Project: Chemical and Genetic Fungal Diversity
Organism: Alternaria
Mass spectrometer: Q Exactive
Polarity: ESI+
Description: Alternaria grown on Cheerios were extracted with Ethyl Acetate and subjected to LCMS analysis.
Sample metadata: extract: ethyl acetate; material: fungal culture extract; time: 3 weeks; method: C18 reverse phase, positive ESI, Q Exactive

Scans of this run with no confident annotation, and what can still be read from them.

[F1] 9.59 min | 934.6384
415.1739 100 C23H27O7+
471.2362 73 C27H35O7+
527.2990 73 C31H43O7+
219.1738 49 C15H23O+
163.1113 49 C11H15O+
83.0489 28 C5H7O+
563.2256 23
107.0489 21 C7H7O+ hydroxybenzyl
637.2982 20 C36H45O10+
149.0594 20 C9H9O2+
Assignment: Likely CC(C)(C)c1cc(CCC(=O)OCC(CO)(COC(=O)CCc2cc(C(C)(C)C)c(O)c(C(C)(C)C)c2)COC(=O)CCc2cc(C(C)(C)C)c(O)c(C(C)(C)C)c2)cc(C(C)(C)C)c1O (C56H84O10, [M+NH4]+). (p = 0.75).
Possible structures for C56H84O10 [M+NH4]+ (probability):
- CC(C)(C)c1cc(CCC(=O)OCC(CO)(COC(=O)CCc2cc(C(C)(C)C)c(O)c(C(C)(C)C)c2)COC(=O)CCc2cc(C(C)(C)C)c(O)c(C(C)(C)C)c2)cc(C(C)(C)C)c1O 0.75
- none of these 0.25

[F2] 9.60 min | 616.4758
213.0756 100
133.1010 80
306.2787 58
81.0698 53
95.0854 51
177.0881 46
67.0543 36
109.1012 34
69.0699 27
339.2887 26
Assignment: Fragments with one fitting formula: 133.1010 C10H13+, 109.1012 C8H13+, 95.0854 C7H11+, 81.0698 C6H9+, 69.0699 C5H9+, 67.0543 C5H7+.

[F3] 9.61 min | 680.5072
109.1011 100 C8H13+
491.3724 87 C30H51O5+
383.2421 73 C21H35O6+
67.0543 56 C5H7+
173.1170 36 C9H17O3+
81.0698 19 C6H9+
95.0854 18 C7H11+
492.3761 16
155.1063 11 C9H15O2+
119.0854 10 C9H11+
Assignment: Ion formula probably C39H70NO8+.

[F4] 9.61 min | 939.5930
939.5931 100 C56H84NaO10+ (precursor)
219.1739 17 C15H23O+
661.4053 4 C39H58NaO7+
311.2936 2 C20H39O2+
199.1325 2 C11H19O3+
220.1773 2
631.3947 2 C38H56NaO6+
83.0490 2 C5H7O+
163.1113 1 C11H15O+
417.1795 1
Assignment: [M+Na]+ of C56H84O10; best candidate, uncertain: CC(C)(C)c1cc(CCC(=O)OCC(CO)(COC(=O)CCc2cc(C(C)(C)C)c(O)c(C(C)(C)C)c2)COC(=O)CCc2cc(C(C)(C)C)c(O)c(C(C)(C)C)c2)cc(C(C)(C)C)c1O. (p = 0.56).
Possible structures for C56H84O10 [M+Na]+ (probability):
- CC(C)(C)c1cc(CCC(=O)OCC(CO)(COC(=O)CCc2cc(C(C)(C)C)c(O)c(C(C)(C)C)c2)COC(=O)CCc2cc(C(C)(C)C)c(O)c(C(C)(C)C)c2)cc(C(C)(C)C)c1O 0.56
- none of these 0.44

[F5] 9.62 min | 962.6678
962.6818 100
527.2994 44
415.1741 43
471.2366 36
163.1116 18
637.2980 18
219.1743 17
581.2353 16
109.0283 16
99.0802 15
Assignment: Fragments with one fitting formula: 163.1116 C11H15O+, 109.0283 C6H5O2+, 99.0802 C6H11O+.

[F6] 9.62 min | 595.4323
595.4327 100 C36H60NaO5+ (precursor)
317.2080 33 C18H30NaO3+
315.1925 29 C18H28NaO3+
339.3247 8 C22H43O2+
194.1174 6
95.0855 4 C7H11+
114.0549 4
318.2114 4
454.3094 3
81.0698 3 C6H9+
Assignment: C36H60NaO5+; most likely C36H60O5 as [M+Na]+. No structure assigned. A better scan would help confirm this. (p = 0.77)

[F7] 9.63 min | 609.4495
109.1011 100 C8H13+
329.2106 75 C21H29O3+
194.1175 28
311.1998 24 C21H27O2+
147.1166 22 C11H15+
482.3049 21
189.1636 20 C14H21+
114.0548 18
454.3092 18
145.1010 17 C11H13+
Assignment: C39H61O5+; most likely C39H60O5 as [M+H]+. No structure assigned. A better scan would help confirm this. (p = 0.71)

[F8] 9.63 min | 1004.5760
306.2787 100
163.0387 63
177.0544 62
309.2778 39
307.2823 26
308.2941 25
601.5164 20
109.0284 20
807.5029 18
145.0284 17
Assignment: Fragments with one fitting formula: 109.0284 C6H5O2+.
